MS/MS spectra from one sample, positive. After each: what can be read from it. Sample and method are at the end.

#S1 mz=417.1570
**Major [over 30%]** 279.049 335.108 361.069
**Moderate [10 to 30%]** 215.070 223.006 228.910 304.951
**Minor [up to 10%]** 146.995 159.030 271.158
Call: Ion formula probably C19H31O6P2+. A better scan would help confirm this. Much of the strong signal is not assigned to this ion. Eluted at 2164 s.

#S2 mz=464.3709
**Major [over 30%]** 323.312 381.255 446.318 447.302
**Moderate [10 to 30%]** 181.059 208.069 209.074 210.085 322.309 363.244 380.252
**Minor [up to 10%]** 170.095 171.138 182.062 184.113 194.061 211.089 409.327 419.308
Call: Composition C28H50NO4+; not identified further. A better scan would help confirm this. Much of the strong signal is not assigned to this ion. Eluted at 2168 s.

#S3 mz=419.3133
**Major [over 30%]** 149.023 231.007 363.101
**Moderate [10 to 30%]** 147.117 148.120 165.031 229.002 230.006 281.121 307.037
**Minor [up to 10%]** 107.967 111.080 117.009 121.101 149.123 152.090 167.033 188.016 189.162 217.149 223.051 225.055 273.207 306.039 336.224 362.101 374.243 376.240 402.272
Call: Ion C26H43O4+, likely [M+H]+ of C26H42O4; structure open. Eluted at 2169 s.

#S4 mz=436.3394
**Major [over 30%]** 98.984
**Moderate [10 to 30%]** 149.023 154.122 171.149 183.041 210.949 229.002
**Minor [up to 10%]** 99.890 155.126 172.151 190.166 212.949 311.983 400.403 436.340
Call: Ion formula probably C26H46NO4+. A better scan would help confirm this. Much of the strong signal is not assigned to this ion. Eluted at 2175 s.

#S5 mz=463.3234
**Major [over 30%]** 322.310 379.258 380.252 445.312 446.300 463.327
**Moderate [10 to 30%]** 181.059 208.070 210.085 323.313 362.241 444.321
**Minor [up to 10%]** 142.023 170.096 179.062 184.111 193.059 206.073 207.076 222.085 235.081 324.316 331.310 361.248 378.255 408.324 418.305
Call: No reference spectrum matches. Formula candidates: C23H44N4NaO4+ 0.63. Top candidate: [M+Na]+ of C23H44N4O4. Losses from the precursor: NH3 to 446.300. Eluted at 2177 s.

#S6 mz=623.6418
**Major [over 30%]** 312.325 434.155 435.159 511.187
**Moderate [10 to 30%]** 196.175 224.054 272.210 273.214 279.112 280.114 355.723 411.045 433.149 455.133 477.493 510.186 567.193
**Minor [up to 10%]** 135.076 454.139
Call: Ion formula probably C40H83N2O2+. Eluted at 2180 s.

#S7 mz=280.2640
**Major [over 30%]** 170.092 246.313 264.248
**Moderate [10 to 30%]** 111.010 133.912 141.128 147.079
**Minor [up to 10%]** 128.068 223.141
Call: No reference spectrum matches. No confident formula. By mass alone: 141.128 C9H17O+. Eluted at 2196 s.

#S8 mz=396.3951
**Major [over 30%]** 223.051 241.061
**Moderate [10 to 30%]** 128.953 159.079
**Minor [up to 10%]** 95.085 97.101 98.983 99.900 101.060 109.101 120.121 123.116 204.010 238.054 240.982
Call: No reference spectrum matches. No confident formula. By mass alone: 123.116 C9H15+, 109.101 C8H13+, 101.060 C5H9O2+, 97.101 C7H13+, 95.085 C7H11+. Eluted at 2198 s.

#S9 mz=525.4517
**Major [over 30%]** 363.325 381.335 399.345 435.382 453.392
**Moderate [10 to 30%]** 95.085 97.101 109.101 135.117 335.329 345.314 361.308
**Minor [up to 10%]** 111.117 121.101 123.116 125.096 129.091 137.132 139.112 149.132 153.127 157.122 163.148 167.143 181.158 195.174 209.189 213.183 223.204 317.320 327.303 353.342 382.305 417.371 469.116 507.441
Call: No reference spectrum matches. No confident formula. By mass alone: 149.132 C11H17+, 139.112 C9H15O+, 135.117 C10H15+, 123.116 C9H15+, 121.101 C9H13+, 109.101 C8H13+, 97.101 C7H13+, 95.085 C7H11+. Eluted at 2202 s.

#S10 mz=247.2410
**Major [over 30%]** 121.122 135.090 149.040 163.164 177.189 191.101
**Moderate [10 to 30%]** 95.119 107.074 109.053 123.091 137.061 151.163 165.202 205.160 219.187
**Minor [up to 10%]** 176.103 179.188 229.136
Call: Composition C18H31+; not identified further. A better scan would help confirm this. Much of the strong signal is not assigned to this ion. Eluted at 2223 s.

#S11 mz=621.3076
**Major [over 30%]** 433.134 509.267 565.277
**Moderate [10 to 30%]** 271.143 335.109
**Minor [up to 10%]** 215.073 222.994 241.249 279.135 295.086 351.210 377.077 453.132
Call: Composition C33H51O7P2+; not identified further. A better scan would help confirm this. Eluted at 2228 s.

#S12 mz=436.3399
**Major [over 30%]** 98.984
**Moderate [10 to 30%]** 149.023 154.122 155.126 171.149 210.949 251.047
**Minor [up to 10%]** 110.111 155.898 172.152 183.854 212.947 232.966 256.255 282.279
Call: Ion formula probably C26H46NO4+. A better scan would help confirm this. Much of the strong signal is not assigned to this ion. Eluted at 2235 s.

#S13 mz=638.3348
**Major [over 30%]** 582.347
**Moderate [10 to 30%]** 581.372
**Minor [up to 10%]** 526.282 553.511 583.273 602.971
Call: Ion formula probably C33H54NO7P2+. Another ion of the same compound would help confirm this. Eluted at 2237 s.

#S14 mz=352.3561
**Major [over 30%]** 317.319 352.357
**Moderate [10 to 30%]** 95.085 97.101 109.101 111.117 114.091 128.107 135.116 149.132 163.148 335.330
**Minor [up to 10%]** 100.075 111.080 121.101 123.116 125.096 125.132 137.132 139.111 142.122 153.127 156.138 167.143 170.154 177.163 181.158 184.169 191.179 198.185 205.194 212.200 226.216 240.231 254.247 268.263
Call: Fragments: 335.330 C23H43O+, 317.319 C23H41+, 97.101 C7H13+. Tentatively the lipid FA 23:1 amide (C23H45NO, [M+H]+). Eluted at 2244 s.

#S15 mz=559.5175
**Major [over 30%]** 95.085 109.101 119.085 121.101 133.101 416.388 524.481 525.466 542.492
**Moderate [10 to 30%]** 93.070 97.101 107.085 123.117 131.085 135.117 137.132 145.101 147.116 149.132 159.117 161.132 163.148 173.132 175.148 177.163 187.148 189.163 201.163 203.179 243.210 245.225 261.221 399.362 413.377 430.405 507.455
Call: Ion formula probably C36H67N2O2+. Another ion of the same compound would help confirm this. Eluted at 2246 s.

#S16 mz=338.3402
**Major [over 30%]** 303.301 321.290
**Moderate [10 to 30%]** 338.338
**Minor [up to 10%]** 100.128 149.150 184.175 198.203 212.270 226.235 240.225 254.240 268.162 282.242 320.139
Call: Composition C22H44NO+; not identified further. A better scan would help confirm this. Much of the strong signal is not assigned to this ion. Eluted at 2256 s.

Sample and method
Organism: Mus musculus
Mass spectrometer: LTQ Orbitrap Velos
This injection: time: 1 days; treatment: wild-type West Nile virus; strain: C57BL/6J; extract: MPLEx chloroform/methanol, lipid phase; material: brain cortex; method: LC-MS/MS lipidomics, positive mode, C18 150 mm
Dataset: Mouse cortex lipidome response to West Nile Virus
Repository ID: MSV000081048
